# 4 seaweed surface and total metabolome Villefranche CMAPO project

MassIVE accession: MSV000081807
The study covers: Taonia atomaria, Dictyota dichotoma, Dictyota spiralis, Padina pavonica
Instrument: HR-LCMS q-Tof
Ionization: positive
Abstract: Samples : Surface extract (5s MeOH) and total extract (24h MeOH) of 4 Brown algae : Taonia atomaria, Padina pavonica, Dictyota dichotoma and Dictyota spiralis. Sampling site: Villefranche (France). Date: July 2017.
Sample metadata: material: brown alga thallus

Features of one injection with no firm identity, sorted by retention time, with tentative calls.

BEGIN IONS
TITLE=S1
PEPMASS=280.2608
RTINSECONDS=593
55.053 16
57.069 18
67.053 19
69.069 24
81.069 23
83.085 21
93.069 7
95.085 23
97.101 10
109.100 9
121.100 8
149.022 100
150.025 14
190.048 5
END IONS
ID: Ion formula C18H34NO+; adduct and structure open.
Annotated peaks: 121.100 C9H13+ (C9H21NO lost); 109.100 C8H13+ (C10H21NO lost); 97.101 C7H13+ (C11H21NO lost); 95.085 C7H11+ (C11H23NO lost); 93.069 C7H9+ (C11H25NO lost); 83.085 C6H11+ (C12H23NO lost); 81.069 C6H9+ (C12H25NO lost); 69.069 C5H9+; 67.053 C5H7+; 57.069 C4H9+; 55.053 C4H7+

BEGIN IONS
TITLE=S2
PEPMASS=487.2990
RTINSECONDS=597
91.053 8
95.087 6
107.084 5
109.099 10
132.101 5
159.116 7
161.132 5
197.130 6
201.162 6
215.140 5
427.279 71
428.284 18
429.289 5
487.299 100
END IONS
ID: Best ion formula, uncertain: C27H44NaO6+.
Annotated peaks: 487.299 C27H44NaO6+ precursor; 427.279 C25H40NaO4+ (C2H4O2 lost); 215.140 C13H20NaO+; 201.162 C15H21+; 161.132 C12H17+; 159.116 C12H15+; 107.084 C8H11+

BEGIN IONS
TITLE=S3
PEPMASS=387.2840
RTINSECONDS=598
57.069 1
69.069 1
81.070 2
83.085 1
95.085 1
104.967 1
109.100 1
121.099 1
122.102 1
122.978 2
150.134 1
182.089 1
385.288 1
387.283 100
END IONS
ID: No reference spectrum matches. Formula: undetermined. Low-mass fragments fit 109.100 C8H13+, 95.085 C7H11+, 83.085 C6H11+, 81.070 C6H9+, 69.069 C5H9+, 57.069 C4H9+.

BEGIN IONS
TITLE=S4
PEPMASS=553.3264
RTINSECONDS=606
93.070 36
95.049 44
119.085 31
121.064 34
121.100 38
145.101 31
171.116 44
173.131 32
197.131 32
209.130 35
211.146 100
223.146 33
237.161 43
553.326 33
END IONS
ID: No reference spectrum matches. Candidate ion formulas, none certain: C37H45O4+ (score 0.53, explains 100%). If right, neutral C37H44O4, [M+H]+. Under C37H45O4+: main product ions: 237.161 C18H21+, 223.146 C17H19+, 211.146 C16H19+, 209.130 C16H17+, 197.131 C15H17+, 173.131 C13H17+, 171.116 C13H15+, 145.101 C11H13+, 121.100 C9H13+, 121.064 C8H9O+, 119.085 C9H11+, 95.049 C6H7O+, 93.070 C7H9+.

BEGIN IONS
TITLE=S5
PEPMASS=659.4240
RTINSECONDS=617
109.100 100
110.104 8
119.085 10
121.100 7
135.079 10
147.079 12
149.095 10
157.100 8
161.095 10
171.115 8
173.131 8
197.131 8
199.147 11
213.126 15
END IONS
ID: Likely Fucoxanthin, CC(=O)OC1CC(C)(C)C(=C=CC(C)=CC=CC(C)=CC=CC=C(C)C=CC=C(C)C(=O)CC23OC2(C)CC(O)CC3(C)C)C(C)(O)C1 (C42H58O6, [M+H]+). Class: Prenol lipids.
Chance of each structure for C42H58O6 [M+H]+: Fucoxanthin, CC(=O)OC1CC(C)(C)C(=C=CC(C)=CC=CC(C)=CC=CC=C(C)C=CC=C(C)C(=O)CC23OC2(C)CC(O)CC3(C)C)C(C)(O)C1, p=0.86; something else, p=0.14
Annotated peaks: 213.126 C15H17O+; 199.147 C15H19+; 197.131 C15H17+; 173.131 C13H17+; 171.115 C13H15+; 161.095 C11H13O+; 157.100 C12H13+; 149.095 C10H13O+; 147.079 C10H11O+; 135.079 C9H11O+; 121.100 C9H13+; 119.085 C9H11+; 109.100 C8H13+

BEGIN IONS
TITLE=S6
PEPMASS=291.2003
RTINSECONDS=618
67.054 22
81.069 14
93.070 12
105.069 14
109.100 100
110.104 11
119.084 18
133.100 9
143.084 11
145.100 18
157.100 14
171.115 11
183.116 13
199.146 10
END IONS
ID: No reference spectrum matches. Formula: undetermined. Low-mass fragments fit 81.069 C6H9+, 67.054 C5H7+.

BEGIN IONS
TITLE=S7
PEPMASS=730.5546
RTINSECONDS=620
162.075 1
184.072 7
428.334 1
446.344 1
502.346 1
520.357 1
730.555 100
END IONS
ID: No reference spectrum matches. Candidate ion formulas, none certain: C42H77NNaO7+ (score 0.12, explains 100%).

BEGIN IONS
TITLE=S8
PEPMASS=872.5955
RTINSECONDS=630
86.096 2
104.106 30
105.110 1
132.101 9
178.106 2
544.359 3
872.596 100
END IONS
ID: Best ion formula, uncertain: C54H82NO8+.
Annotated peaks: 872.596 C54H82NO8+ precursor; 544.359 C32H50NO6+; 178.106 C7H16NO4+; 132.101 C6H14NO2+; 104.106 C5H14NO+; 86.096 C5H12N+
